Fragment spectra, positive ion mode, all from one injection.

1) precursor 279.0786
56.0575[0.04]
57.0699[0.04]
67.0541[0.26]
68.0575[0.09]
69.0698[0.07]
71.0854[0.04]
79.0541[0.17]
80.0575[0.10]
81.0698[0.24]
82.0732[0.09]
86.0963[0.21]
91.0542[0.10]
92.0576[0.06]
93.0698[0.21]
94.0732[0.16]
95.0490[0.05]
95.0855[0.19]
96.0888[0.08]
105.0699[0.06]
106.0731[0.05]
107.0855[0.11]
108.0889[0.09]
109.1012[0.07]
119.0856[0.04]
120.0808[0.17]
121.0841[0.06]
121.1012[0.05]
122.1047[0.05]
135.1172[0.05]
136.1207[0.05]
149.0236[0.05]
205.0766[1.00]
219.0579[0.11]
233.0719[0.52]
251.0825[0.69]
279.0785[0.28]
Losses from the precursor: CO to 251.0825, CH2O2 to 233.0719, C2H4O2 to 219.0579. Small ions: 121.1012 C9H13+, 120.0808 C8H10N+, 109.1012 C8H13+, 107.0855 C8H11+, 105.0699 C8H9+, 95.0855 C7H11+, 93.0698 C7H9+, 91.0542 C7H7+, 81.0698 C6H9+, 79.0541 C6H7+, 69.0698 C5H9+, 67.0541 C5H7+. Possible markers: 120.0808 (phenylalanine immonium). No formula scored well. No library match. Retention 7.2 min.

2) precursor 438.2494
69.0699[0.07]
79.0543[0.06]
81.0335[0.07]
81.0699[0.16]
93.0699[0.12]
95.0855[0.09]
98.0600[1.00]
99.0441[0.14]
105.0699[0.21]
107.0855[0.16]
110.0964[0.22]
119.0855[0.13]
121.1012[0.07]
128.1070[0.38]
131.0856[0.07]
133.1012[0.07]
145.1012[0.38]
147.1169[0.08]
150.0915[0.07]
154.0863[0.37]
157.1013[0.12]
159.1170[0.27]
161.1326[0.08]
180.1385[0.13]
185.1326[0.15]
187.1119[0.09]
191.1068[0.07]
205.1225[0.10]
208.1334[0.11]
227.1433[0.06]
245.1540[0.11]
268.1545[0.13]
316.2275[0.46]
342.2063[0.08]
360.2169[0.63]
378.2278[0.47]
Likely formula C23H35NO7 ([M+H]+, ion C23H36NO7+). (p = 0.81). Retention 7.2 min.
Peaks: 378.2278 = C21H32NO5+ | 360.2169 = C21H30NO4+ | 342.2063 = C21H28NO3+ | 316.2275 = C20H30NO2+ | 268.1545 = C14H22NO4+ | 245.1540 = C16H21O2+ | 227.1433 = C16H19O+ | 208.1334 = C12H18NO2+ | 205.1225 = C13H17O2+ | 191.1068 = C12H15O2+ | 187.1119 = C13H15O+ | 185.1326 = C14H17+ | 180.1385 = C11H18NO+ | 161.1326 = C12H17+ | 159.1170 = C12H15+ | 157.1013 = C12H13+ | 154.0863 = C8H12NO2+ | 150.0915 = C9H12NO+ | 147.1169 = C11H15+ | 145.1012 = C11H13+ | 133.1012 = C10H13+ | 131.0856 = C10H11+ | 128.1070 = C7H14NO+ | 121.1012 = C9H13+ | 119.0855 = C9H11+ | 110.0964 = C7H12N+ | 107.0855 = C8H11+ | 105.0699 = C8H9+ | 99.0441 = C5H7O2+ | 98.0600 = C5H8NO+ | 95.0855 = C7H11+ | 93.0699 = C7H9+ | 81.0699 = C6H9+ | 81.0335 = C5H5O+ | 79.0543 = C6H7+ | 69.0699 = C5H9+

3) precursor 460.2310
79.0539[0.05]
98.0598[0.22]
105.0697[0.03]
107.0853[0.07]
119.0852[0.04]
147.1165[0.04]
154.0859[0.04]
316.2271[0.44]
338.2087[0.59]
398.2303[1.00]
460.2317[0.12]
Tentative composition C23H35NNaO7+. (p = 0.51). Retention 7.2 min.
Peaks: 460.2317 = C23H35NNaO7+ (precursor) | 398.2303 = C22H33NNaO4+ | 338.2087 = C20H29NNaO2+ | 316.2271 = C20H30NO2+ | 154.0859 = C8H12NO2+ | 107.0853 = C8H11+ | 98.0598 = C5H8NO+ | 79.0539 = C6H7+

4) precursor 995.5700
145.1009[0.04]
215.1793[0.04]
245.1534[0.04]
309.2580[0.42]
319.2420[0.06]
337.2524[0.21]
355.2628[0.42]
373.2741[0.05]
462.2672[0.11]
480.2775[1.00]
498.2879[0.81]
Tentative composition C52H87N2O12S2+. Another ion of the same compound would help confirm this. (p = 0.76). Retention 7.2 min.
Peaks: 462.2672 = C26H40NO4S+ | 373.2741 = C24H37O3+ | 355.2628 = C24H35O2+ | 309.2580 = C23H33+ | 215.1793 = C16H23+

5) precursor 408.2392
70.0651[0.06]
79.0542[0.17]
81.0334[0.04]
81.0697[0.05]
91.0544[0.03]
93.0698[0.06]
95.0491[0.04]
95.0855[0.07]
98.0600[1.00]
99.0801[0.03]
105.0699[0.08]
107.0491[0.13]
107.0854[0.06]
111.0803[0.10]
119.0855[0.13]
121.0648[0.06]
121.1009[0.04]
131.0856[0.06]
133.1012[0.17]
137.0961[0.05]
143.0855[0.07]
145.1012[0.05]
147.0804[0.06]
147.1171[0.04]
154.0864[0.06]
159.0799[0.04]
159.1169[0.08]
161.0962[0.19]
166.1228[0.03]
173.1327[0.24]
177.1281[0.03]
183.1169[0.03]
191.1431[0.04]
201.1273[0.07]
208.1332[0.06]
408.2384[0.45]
Formula candidates: C22H34NO6+ (score 0.82, explains 100%). Under C22H34NO6+: assigned ions: 208.1332 C12H18NO2+, 201.1273 C14H17O+, 191.1431 C13H19O+, 173.1327 C13H17+, 161.0962 C11H13O+, 159.1169 C12H15+, 159.0799 C11H11O+, 154.0864 C8H12NO2+, 147.0804 C10H11O+, 145.1012 C11H13+, 143.0855 C11H11+, 137.0961 C9H13O+, 133.1012 C10H13+, 131.0856 C10H11+, 121.0648 C8H9O+, 119.0855 C9H11+, 111.0803 C7H11O+, 107.0854 C8H11+, 107.0491 C7H7O+, 105.0699 C8H9+, 95.0855 C7H11+, 95.0491 C6H7O+, 93.0698 C7H9+, 81.0697 C6H9+, 79.0542 C6H7+. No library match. Retention 7.2 min.

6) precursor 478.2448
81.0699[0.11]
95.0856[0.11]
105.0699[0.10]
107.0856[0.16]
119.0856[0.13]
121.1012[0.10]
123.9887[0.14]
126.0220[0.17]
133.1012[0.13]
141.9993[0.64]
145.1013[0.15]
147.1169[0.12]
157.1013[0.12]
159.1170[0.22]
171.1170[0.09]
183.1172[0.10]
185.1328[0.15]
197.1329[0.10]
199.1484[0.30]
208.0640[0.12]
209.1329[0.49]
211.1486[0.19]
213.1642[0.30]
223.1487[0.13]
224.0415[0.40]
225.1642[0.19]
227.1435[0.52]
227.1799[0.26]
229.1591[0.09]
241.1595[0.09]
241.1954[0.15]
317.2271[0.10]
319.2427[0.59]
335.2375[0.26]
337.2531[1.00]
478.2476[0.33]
Small ions: 171.1170 C13H15+, 159.1170 C12H15+, 157.1013 C12H13+, 147.1169 C11H15+, 145.1013 C11H13+, 133.1012 C10H13+, 121.1012 C9H13+, 119.0856 C9H11+, 107.0856 C8H11+, 105.0699 C8H9+, 95.0856 C7H11+, 81.0699 C6H9+. Formula candidates: C26H40NO3S2+ (score 0.26, explains 100%). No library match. Retention 7.2 min.

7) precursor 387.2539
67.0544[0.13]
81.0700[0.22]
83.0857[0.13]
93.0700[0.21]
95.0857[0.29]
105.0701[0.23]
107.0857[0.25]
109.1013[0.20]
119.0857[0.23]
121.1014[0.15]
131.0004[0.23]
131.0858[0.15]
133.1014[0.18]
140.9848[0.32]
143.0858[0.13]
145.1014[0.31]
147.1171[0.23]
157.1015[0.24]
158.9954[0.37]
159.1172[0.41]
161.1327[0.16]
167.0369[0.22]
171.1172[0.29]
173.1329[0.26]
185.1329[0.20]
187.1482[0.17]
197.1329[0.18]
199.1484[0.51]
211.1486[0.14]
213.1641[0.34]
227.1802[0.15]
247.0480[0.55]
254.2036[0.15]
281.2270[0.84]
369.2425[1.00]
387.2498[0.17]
Likely formula C24H38O6 ([M+H-2H2O]+, ion C24H35O4+). Likely class: Steroids and steroid derivatives. (p = 0.84). Retention 7.3 min.
Ranked candidates for C24H38O6 [M+H-2H2O]+: 19% CC(CC(=O)C(=O)O)C1CCC2C3C(O)CC4CC(O)CCC4(C)C3CC(O)C12C (in silico) | 81% other
Peaks: 387.2498 = C24H35O4+ (precursor) | 369.2425 = C24H33O3+ | 281.2270 = C21H29+ | 254.2036 = C19H26+• | 227.1802 = C17H23+ | 213.1641 = C16H21+ | 211.1486 = C16H19+ | 199.1484 = C15H19+ | 197.1329 = C15H17+ | 187.1482 = C14H19+ | 185.1329 = C14H17+ | 173.1329 = C13H17+ | 171.1172 = C13H15+ | 161.1327 = C12H17+ | 159.1172 = C12H15+ | 157.1015 = C12H13+ | 147.1171 = C11H15+ | 145.1014 = C11H13+ | 143.0858 = C11H11+ | 133.1014 = C10H13+ | 131.0858 = C10H11+ | 121.1014 = C9H13+ | 119.0857 = C9H11+ | 109.1013 = C8H13+ | 107.0857 = C8H11+ | 105.0701 = C8H9+ | 95.0857 = C7H11+ | 93.0700 = C7H9+ | 83.0857 = C6H11+ | 81.0700 = C6H9+ | 67.0544 = C5H7+

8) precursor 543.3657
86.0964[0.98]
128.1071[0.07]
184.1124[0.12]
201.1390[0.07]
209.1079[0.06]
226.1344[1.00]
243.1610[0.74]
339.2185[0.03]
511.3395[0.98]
Losses from the precursor: CH4O to 511.3395. Small ions: 128.1071 C7H14NO+, 86.0964 C5H12N+. Possible markers: 86.0964 (leucine or isoleucine immonium). No formula scored well. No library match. Retention 7.3 min.

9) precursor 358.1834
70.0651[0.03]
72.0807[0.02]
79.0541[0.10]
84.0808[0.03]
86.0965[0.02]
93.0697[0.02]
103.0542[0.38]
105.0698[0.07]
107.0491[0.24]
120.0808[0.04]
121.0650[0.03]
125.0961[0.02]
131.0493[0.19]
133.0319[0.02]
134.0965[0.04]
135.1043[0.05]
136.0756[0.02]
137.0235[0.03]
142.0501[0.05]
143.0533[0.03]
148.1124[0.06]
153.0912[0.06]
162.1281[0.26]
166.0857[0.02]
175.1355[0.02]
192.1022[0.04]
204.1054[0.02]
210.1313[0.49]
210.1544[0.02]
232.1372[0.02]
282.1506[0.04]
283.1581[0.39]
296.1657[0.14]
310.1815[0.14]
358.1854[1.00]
Small ions: 162.1281 C11H16N+, 148.1124 C10H14N+, 142.0501 C6H8NO3+, 134.0965 C9H12N+, 121.0650 C8H9O+, 120.0808 C8H10N+, 107.0491 C7H7O+, 105.0698 C8H9+, 103.0542 C8H7+, 84.0808 C5H10N+, 79.0541 C6H7+, 70.0651 C4H8N+. No formula scored well. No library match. Retention 7.3 min.

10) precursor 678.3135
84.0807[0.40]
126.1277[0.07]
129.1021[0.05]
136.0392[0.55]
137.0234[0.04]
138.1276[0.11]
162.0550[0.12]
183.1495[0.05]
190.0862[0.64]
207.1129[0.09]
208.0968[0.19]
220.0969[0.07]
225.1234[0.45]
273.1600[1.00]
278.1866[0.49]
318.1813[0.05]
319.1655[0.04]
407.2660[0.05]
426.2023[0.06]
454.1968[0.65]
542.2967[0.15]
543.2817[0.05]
Small ions: 138.1276 C9H16N+, 126.1277 C8H16N+, 84.0807 C5H10N+. Possible markers: 84.0807 (lysine or pipecolate immonium). No formula scored well. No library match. Retention 7.3 min.

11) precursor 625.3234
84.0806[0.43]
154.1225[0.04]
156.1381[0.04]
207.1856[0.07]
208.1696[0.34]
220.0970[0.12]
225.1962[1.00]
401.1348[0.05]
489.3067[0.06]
Tentative composition C33H45N4O8+. (p = 0.53). Retention 7.3 min.
Peaks: 489.3067 = C26H41N4O5+ | 401.1348 = C20H21N2O7+ | 225.1962 = C13H25N2O+ | 220.0970 = C12H14NO3+ | 208.1696 = C13H22NO+ | 207.1856 = C13H23N2+ | 156.1381 = C9H18NO+ | 84.0806 = C5H10N+

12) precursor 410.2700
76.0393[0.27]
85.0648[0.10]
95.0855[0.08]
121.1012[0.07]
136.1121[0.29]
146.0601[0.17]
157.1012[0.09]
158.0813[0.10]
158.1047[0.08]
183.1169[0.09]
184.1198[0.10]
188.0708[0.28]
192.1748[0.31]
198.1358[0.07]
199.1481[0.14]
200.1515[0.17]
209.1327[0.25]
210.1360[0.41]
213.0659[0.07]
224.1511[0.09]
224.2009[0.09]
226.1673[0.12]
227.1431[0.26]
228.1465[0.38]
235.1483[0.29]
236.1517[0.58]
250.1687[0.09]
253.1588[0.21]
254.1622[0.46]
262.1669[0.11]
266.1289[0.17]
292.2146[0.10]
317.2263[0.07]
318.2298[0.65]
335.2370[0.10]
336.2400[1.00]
Tentative composition C26H36NO3+. This scan alone may not settle the call. Some main peaks are unassigned, so the spectrum may be mixed. Retention 7.3 min.

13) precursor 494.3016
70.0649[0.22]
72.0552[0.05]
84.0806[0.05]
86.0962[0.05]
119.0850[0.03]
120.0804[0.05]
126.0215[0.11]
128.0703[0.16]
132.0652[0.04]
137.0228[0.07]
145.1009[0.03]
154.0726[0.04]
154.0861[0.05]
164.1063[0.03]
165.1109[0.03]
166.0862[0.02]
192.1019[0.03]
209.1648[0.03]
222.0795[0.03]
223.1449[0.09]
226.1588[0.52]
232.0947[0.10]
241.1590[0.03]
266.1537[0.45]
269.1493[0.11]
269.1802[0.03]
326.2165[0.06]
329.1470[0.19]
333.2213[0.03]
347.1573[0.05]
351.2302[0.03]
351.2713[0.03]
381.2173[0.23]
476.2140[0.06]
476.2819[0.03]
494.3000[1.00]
Small ions: 154.0861 C8H12NO2+, 145.1009 C11H13+, 132.0652 C5H10NO3+, 120.0804 C8H10N+, 86.0962 C5H12N+, 84.0806 C5H10N+, 72.0552 C2H6N3+, 70.0649 C4H8N+. Possible markers: 70.0649 (proline immonium). No formula scored well. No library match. Retention 7.3 min.

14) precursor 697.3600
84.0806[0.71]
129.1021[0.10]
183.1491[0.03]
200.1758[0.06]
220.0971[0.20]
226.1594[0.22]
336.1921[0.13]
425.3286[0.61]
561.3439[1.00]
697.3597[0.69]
Small ions: 129.1021 C6H13N2O+, 84.0806 C5H10N+. Possible markers: 84.0806 (lysine or pipecolate immonium). No formula scored well. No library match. Retention 7.3 min.

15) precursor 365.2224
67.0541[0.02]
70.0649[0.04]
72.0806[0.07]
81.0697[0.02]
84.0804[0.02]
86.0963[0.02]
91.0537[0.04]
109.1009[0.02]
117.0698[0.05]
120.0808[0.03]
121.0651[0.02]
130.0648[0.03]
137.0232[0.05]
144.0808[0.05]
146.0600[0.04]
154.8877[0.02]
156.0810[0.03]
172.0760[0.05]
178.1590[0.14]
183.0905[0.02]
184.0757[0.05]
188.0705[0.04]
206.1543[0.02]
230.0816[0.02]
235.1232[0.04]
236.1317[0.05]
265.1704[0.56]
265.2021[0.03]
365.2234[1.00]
Formula candidates: C23H29N2O2+ (score 0.62, explains 91%). If right, neutral C23H28N2O2, [M+H]+. Under C23H29N2O2+: main product ions: 265.1704 C18H21N2+, 235.1232 C16H15N2+, 188.0705 C11H10NO2+, 184.0757 C12H10NO+, 178.1590 C12H20N+, 172.0760 C11H10NO+, 156.0810 C11H10N+, 146.0600 C9H8NO+, 144.0808 C10H10N+, 130.0648 C9H8N+, 120.0808 C8H10N+, 117.0698 C9H9+, 91.0537 C7H7+, 86.0963 C5H12N+, 84.0804 C5H10N+, 81.0697 C6H9+, 72.0806 C4H10N+, 70.0649 C4H8N+. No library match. Retention 7.3 min.

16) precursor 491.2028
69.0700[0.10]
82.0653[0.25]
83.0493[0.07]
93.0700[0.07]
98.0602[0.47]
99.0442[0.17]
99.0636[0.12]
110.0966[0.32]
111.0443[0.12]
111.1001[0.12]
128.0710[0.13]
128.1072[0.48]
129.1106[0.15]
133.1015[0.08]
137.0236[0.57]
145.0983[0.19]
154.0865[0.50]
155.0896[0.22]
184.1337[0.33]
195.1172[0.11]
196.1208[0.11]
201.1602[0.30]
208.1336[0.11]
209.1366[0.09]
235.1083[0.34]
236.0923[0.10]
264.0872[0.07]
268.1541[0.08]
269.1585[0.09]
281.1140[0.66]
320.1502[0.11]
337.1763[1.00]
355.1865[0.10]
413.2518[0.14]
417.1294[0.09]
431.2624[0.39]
Small ions: 154.0865 C8H12NO2+, 133.1015 C10H13+, 128.1072 C7H14NO+, 128.0710 C6H10NO2+, 111.0443 C6H7O2+, 110.0966 C7H12N+, 99.0442 C5H7O2+, 98.0602 C5H8NO+, 93.0700 C7H9+, 83.0493 C5H7O+, 82.0653 C5H8N+, 69.0700 C5H9+. Formula candidates: C24H31N2O9+ (score 0.25, explains 76%). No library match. Retention 7.3 min.

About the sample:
Species: Burkholderia
Acquired on: Orbitrap ID-X
Preparation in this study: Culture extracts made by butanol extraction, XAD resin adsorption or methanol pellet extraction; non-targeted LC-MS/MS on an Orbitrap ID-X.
Method: Orbitrap ID-X LC-MS/MS
Medium: 2S4G
Extract: butanol
Data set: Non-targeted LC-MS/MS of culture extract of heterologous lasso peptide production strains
